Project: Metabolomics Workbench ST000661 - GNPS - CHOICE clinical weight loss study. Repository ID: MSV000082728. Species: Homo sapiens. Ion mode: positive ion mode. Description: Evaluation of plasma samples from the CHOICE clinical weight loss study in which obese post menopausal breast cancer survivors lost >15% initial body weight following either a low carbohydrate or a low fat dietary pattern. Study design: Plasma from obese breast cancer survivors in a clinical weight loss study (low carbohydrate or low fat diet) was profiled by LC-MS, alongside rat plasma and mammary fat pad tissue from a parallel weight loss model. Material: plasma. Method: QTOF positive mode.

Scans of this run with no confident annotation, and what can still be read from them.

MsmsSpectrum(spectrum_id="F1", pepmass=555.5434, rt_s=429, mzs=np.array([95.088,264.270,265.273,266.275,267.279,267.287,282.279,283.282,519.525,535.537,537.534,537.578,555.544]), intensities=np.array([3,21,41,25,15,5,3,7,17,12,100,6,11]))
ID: Mass differences fit H2O to 537.534, HF to 535.537, 2 H2O to 519.525. Formula: undetermined. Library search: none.

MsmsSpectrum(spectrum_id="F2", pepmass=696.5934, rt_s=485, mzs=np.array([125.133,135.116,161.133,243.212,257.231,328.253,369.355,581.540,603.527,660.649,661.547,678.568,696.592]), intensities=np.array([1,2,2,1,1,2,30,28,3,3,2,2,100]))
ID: Best ion formula, uncertain: C45H78NO4+.

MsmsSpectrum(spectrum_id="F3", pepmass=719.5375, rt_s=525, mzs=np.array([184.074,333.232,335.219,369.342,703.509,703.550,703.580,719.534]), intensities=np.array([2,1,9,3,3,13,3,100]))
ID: Best ion formula, uncertain: C45H76KO4+. Another ion of the same compound would help confirm this.

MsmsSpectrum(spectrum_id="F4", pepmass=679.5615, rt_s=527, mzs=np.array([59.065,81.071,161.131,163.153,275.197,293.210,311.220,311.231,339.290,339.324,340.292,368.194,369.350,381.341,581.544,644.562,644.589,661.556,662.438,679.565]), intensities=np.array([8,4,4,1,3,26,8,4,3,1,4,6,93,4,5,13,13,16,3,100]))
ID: Best ion formula, uncertain: C45H75O4+. Class: Steroids and steroid derivatives. A better scan would help confirm this.
Peak formulas, by exact mass: 293.210: C18H29O3+; 369.350: C27H45+; 661.556: C45H73O3+ (loss of H2O); 679.565: C45H75O4+ (precursor)

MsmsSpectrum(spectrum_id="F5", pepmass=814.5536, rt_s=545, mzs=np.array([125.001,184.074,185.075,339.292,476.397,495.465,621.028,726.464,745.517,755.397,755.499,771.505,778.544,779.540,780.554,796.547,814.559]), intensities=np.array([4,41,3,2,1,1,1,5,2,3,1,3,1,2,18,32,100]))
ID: Best ion formula, uncertain: C44H81NO10P+. Class: Glycerophospholipids.
Peak formulas, by exact mass: 125.001: C2H6O4P+; 184.074: C5H15NO4P+; 796.547: C44H79NO9P+ (loss of H2O); 814.559: C44H81NO10P+ (precursor)

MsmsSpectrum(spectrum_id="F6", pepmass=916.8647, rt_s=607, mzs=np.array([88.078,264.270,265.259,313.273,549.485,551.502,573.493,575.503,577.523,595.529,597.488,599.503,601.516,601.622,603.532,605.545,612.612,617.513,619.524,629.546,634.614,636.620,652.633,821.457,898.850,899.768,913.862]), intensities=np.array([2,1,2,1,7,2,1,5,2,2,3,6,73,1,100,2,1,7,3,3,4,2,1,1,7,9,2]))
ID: Best ion formula, uncertain: C59H114NO5+.
Peak formulas, by exact mass: 549.485: C35H65O4+; 575.503: C37H67O4+; 603.532: C39H71O4+

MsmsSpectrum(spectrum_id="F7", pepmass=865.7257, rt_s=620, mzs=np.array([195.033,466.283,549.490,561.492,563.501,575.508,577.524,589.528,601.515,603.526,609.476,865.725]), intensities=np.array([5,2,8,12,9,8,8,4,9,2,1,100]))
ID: Best ion formula, uncertain: C54H98NaO6+.

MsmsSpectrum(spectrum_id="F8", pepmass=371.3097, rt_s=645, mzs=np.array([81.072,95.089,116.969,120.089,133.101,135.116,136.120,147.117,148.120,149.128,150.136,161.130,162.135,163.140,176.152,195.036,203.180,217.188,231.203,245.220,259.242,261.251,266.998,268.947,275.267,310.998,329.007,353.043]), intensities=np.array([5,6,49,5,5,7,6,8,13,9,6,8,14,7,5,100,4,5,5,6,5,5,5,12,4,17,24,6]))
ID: Fragments with one fitting formula: 149.128 C6H17N2O2+, 147.117 C11H15+, 135.116 C10H15+. Formula: undetermined. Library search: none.
